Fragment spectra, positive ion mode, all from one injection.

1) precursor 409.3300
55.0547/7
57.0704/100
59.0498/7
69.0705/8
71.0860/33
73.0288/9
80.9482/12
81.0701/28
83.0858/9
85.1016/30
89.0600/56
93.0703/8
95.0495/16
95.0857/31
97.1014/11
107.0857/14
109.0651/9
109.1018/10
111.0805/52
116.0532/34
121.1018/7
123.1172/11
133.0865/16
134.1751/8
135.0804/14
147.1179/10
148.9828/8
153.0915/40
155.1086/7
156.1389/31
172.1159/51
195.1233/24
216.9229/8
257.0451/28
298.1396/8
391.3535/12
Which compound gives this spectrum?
Likely formula C25H44O4 ([M+H]+, ion C25H45O4+). Estimated probability 0.72. Retention 5.4 min.
Annotated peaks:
  55.0547: C4H7+
  57.0704: C4H9+
  59.0498: C3H7O+
  69.0705: C5H9+
  71.0860: C5H11+
  73.0288: C3H5O2+
  81.0701: C6H9+
  83.0858: C6H11+
  85.1016: C6H13+
  93.0703: C7H9+
  95.0495: C6H7O+
  95.0857: C7H11+
  97.1014: C7H13+
  107.0857: C8H11+
  109.0651: C7H9O+
  109.1018: C8H13+
  111.0805: C7H11O+
  121.1018: C9H13+
  123.1172: C9H15+
  135.0804: C9H11O+
  147.1179: C11H15+
  153.0915: C9H13O2+

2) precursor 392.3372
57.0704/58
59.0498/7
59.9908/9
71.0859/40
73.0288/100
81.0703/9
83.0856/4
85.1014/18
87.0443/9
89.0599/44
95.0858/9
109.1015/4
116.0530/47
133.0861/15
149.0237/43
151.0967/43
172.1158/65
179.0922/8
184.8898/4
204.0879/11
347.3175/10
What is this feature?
Likely formula C21H42O5 ([M+NH4]+, ion C21H46NO5+). Estimated probability 0.76. Retention 5.4 min.
Annotated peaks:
  57.0704: C4H9+
  59.0498: C3H7O+
  71.0859: C5H11+
  73.0288: C3H5O2+
  81.0703: C6H9+
  83.0856: C6H11+
  85.1014: C6H13+
  87.0443: C4H7O2+
  95.0858: C7H11+
  109.1015: C8H13+
  151.0967: C6H15O4+
  179.0922: C7H15O5+
  347.3175: C20H43O4+ (loss of CH3NO)
Structure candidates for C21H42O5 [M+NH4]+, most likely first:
  CCCCCCCCCCCCCCOCCOCCOCCOC=O (in silico), p=0.17
  something else, p=0.83

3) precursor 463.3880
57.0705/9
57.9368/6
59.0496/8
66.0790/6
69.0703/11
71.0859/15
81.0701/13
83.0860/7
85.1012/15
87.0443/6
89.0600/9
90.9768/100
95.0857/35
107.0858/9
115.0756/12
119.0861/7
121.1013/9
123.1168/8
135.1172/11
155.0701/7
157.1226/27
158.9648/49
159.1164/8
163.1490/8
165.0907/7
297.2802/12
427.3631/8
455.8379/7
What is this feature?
Low-mass fragments fit 163.1490 C12H19+, 159.1164 C12H15+, 135.1172 C10H15+, 123.1168 C9H15+, 121.1013 C9H13+, 119.0861 C9H11+, 107.0858 C8H11+, 95.0857 C7H11+, 89.0600 C4H9O2+, 87.0443 C4H7O2+, 85.1012 C6H13+, 83.0860 C6H11+, 81.0701 C6H9+, 71.0859 C5H11+, 69.0703 C5H9+, 59.0496 C3H7O+, 57.0705 C4H9+. Retention 5.4 min.

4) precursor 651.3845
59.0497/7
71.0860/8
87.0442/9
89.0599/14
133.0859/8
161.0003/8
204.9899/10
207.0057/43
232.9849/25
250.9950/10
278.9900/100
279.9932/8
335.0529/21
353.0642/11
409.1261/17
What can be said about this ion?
Low-mass fragments fit 89.0599 C4H9O2+, 87.0442 C4H7O2+, 71.0860 C5H11+, 59.0497 C3H7O+. Retention 5.4 min.

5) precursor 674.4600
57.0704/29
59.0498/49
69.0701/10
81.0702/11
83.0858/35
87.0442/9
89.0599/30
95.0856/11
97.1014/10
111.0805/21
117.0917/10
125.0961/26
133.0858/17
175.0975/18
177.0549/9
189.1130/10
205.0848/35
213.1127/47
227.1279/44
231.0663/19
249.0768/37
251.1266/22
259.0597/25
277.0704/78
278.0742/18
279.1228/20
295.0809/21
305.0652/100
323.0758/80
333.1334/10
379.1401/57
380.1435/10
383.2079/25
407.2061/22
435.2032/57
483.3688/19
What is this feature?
Low-mass fragments fit 117.0917 C6H13O2+, 97.1014 C7H13+, 95.0856 C7H11+, 89.0599 C4H9O2+, 87.0442 C4H7O2+, 83.0858 C6H11+, 81.0702 C6H9+, 69.0701 C5H9+, 59.0498 C3H7O+, 57.0704 C4H9+. Commonly read as 89.0599 (polyethylene glycol unit), though other structures fit. Formula candidates: C39H64NO8+ (score 0.27, explains 95%). Retention 5.4 min.

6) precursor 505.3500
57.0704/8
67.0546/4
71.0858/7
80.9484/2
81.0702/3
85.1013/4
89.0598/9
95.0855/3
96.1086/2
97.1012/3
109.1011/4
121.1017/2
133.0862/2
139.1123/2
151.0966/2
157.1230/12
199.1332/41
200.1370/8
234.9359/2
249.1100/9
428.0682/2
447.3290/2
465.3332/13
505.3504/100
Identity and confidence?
Tentative composition C30H49O6+. This scan alone may not settle the call. Estimated probability 0.56. Retention 5.4 min.
Annotated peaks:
  57.0704: C4H9+
  67.0546: C5H7+
  71.0858: C5H11+
  81.0702: C6H9+
  85.1013: C6H13+
  95.0855: C7H11+
  97.1012: C7H13+
  109.1011: C8H13+
  121.1017: C9H13+
  139.1123: C9H15O+
  151.0966: C6H15O4+
  157.1230: C9H17O2+
  199.1332: C11H19O3+
  505.3504: C30H49O6+ precursor

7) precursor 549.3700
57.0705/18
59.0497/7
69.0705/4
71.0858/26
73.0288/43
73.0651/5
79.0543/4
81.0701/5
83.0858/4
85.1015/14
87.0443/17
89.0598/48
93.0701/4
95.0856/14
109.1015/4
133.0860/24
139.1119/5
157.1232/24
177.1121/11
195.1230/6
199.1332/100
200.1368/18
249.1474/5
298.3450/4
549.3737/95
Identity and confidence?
Low-mass fragments fit 157.1232 C9H17O2+, 95.0856 C7H11+, 89.0598 C4H9O2+, 87.0443 C4H7O2+, 85.1015 C6H13+, 81.0701 C6H9+, 73.0288 C3H5O2+, 71.0858 C5H11+, 59.0497 C3H7O+, 57.0705 C4H9+. Commonly read as 89.0598 (polyethylene glycol unit), though other structures fit. Retention 5.4 min.

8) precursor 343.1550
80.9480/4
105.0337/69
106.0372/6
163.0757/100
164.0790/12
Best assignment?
[M+H]+ of C20H22O5; best candidate, uncertain: Di(propylene glycol) dibenzoate, CC(COCC(C)OC(=O)c1ccccc1)OC(=O)c1ccccc1. Likely class: Benzene and substituted derivatives. Estimated probability 0.61. Retention 5.4 min.
Annotated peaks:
  105.0337: C7H5O+
  163.0757: C10H11O2+ (loss of C10H12O3)
Structure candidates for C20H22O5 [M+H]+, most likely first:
  Di(propylene glycol) dibenzoate, CC(COCC(C)OC(=O)c1ccccc1)OC(=O)c1ccccc1, p=0.61
  2-(2-benzoyloxypropoxy)propyl benzoate, CC(COC(=O)c1ccccc1)OCC(C)OC(=O)c1ccccc1, p=0.11
  3-(3-benzoyloxypropoxy)propyl benzoate, O=C(OCCCOCCCOC(=O)c1ccccc1)c1ccccc1, p=0.10
  2-(1-benzoyloxypropan-2-yloxy)propyl benzoate, CC(COC(=O)c1ccccc1)OC(C)COC(=O)c1ccccc1, p=0.09
  something else, p=0.09

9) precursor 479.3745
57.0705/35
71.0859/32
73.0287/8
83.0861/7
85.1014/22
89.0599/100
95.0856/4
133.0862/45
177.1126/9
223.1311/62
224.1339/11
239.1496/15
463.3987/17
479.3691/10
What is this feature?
Tentative composition C27H52NaO5+. Estimated probability 0.78. Retention 5.4 min.
Annotated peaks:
  57.0705: C4H9+
  71.0859: C5H11+
  73.0287: C3H5O2+
  83.0861: C6H11+
  85.1014: C6H13+
  95.0856: C7H11+
  223.1311: C11H20NaO3+
  479.3691: C27H52NaO5+ precursor

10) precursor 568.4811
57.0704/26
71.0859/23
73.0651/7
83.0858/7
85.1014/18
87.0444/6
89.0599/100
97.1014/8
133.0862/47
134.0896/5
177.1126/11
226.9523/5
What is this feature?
Tentatively CCCCCCCCCCCCCCCCOCCOCCOCCOCCOCCOCCOCCO or a related isomer (C30H62O8, [M+NH4]+). Likely class: Organooxygen compounds. Estimated probability 0.65. Retention 5.4 min.
Annotated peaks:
  57.0704: C4H9+
  71.0859: C5H11+
  73.0651: C4H9O+
  83.0858: C6H11+
  85.1014: C6H13+
  87.0444: C4H7O2+
  97.1014: C7H13+
Structure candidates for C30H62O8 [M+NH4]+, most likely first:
  CCCCCCCCCCCCCCCCOCCOCCOCCOCCOCCOCCOCCO, p=0.65
  something else, p=0.35

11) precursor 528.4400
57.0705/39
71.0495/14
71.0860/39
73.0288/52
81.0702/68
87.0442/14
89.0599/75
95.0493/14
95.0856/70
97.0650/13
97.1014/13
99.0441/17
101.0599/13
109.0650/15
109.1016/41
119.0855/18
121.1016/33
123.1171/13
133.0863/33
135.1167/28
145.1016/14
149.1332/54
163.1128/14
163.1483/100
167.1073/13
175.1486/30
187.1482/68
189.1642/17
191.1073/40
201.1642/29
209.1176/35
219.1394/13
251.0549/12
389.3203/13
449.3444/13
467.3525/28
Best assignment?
Low-mass fragments fit 163.1483 C12H19+, 163.1128 C11H15O+, 149.1332 C11H17+, 145.1016 C11H13+, 135.1167 C10H15+, 133.0863 C6H13O3+, 123.1171 C9H15+, 121.1016 C9H13+, 119.0855 C9H11+, 109.1016 C8H13+, 97.1014 C7H13+, 95.0856 C7H11+, 89.0599 C4H9O2+, 87.0442 C4H7O2+, 81.0702 C6H9+, 73.0288 C3H5O2+, 71.0860 C5H11+, 71.0495 C4H7O+, 57.0705 C4H9+. Commonly read as 133.0863 (polyethylene glycol unit), 89.0599 (polyethylene glycol unit), though other structures fit. Retention 5.4 min.

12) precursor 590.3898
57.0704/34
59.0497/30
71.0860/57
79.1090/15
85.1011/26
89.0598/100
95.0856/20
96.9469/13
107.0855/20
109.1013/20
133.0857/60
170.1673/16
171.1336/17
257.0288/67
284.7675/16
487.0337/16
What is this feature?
Low-mass fragments fit 109.1013 C8H13+, 107.0855 C8H11+, 95.0856 C7H11+, 89.0598 C4H9O2+, 85.1011 C6H13+, 71.0860 C5H11+, 59.0497 C3H7O+, 57.0704 C4H9+. Commonly read as 89.0598 (polyethylene glycol unit), though other structures fit. Retention 5.4 min.

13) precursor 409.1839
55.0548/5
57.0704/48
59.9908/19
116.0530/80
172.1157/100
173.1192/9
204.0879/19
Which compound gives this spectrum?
Low-mass fragments fit 57.0704 C4H9+, 55.0548 C4H7+. Retention 5.4 min.

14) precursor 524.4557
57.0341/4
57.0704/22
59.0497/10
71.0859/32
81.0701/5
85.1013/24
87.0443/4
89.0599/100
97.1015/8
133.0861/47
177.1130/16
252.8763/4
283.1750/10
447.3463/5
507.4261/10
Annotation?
Tentatively CCCCCCCCCCCCCCCCOCCOCCOCCOCCOCCOCCO or a related isomer (C28H58O7, [M+NH4]+). Likely class: Organooxygen compounds. Estimated probability 0.64. Retention 5.4 min.
Annotated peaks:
  57.0341: C3H5O+
  57.0704: C4H9+
  59.0497: C3H7O+
  71.0859: C5H11+
  81.0701: C6H9+
  85.1013: C6H13+
  87.0443: C4H7O2+
  97.1015: C7H13+
  283.1750: C12H27O7+
  507.4261: C28H59O7+ (loss of NH3)
Structure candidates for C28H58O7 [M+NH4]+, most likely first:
  CCCCCCCCCCCCCCCCOCCOCCOCCOCCOCCOCCO, p=0.64
  something else, p=0.36

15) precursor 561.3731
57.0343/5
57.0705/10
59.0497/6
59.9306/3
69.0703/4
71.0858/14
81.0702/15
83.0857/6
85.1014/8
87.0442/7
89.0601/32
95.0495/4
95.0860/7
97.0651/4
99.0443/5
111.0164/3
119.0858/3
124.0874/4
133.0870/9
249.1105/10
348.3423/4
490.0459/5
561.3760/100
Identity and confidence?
Likely formula C31H54O7 ([M+Na]+, ion C31H54NaO7+). Likely class: Glycerolipids. Another ion of the same compound would help confirm this. Estimated probability 0.86. Retention 5.4 min.
Annotated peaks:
  57.0343: C3H5O+
  57.0705: C4H9+
  59.0497: C3H7O+
  69.0703: C5H9+
  71.0858: C5H11+
  81.0702: C6H9+
  83.0857: C6H11+
  85.1014: C6H13+
  87.0442: C4H7O2+
  95.0495: C6H7O+
  95.0860: C7H11+
  97.0651: C6H9O+
  99.0443: C5H7O2+
  119.0858: C9H11+
  249.1105: C12H18NaO4+
  561.3760: C31H54NaO7+ precursor

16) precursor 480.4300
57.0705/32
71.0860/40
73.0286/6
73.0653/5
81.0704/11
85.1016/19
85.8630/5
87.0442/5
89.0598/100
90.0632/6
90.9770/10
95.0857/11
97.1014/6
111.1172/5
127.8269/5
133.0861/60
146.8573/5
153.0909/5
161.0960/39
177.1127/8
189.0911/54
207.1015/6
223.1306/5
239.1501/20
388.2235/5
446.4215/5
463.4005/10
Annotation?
Low-mass fragments fit 97.1014 C7H13+, 95.0857 C7H11+, 89.0598 C4H9O2+, 87.0442 C4H7O2+, 85.1016 C6H13+, 81.0704 C6H9+, 73.0653 C4H9O+, 73.0286 C3H5O2+, 71.0860 C5H11+, 57.0705 C4H9+. Commonly read as 89.0598 (polyethylene glycol unit), though other structures fit. Retention 5.4 min.

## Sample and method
Source: Homo sapiens
MS platform: Q Exactive
This injection: material: arm skin swab; extract: ethanol-water (9:1); time: day 5; method: C18 reverse phase, positive ESI, Q Exactive
